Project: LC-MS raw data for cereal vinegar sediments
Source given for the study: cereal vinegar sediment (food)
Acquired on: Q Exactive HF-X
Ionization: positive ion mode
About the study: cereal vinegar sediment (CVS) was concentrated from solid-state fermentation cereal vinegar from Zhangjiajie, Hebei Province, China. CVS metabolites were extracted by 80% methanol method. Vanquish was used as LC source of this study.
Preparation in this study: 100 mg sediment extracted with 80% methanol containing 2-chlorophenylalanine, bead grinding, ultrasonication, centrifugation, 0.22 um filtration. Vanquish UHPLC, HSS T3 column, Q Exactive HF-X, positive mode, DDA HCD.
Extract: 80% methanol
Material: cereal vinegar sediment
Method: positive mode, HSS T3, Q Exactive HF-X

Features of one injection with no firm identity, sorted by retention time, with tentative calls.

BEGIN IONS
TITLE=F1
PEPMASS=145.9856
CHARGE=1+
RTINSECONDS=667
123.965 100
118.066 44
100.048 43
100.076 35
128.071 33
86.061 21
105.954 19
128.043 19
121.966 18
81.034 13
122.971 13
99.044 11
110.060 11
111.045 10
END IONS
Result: No confident match or formula.

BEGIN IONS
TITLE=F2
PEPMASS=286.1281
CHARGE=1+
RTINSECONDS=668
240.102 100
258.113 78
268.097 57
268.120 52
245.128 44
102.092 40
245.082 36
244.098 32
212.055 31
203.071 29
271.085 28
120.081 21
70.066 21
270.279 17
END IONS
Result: Neutral losses: H2O to 268.120. Low-mass fragments fit 120.081 C8H10N+, 102.092 C5H12NO+, 70.066 C4H8N+.

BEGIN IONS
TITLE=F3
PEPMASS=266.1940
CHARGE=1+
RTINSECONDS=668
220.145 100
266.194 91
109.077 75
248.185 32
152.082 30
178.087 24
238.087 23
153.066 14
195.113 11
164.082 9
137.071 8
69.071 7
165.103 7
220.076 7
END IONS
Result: Neutral losses: H2O to 248.185. Low-mass fragments fit 69.071 C5H9+.
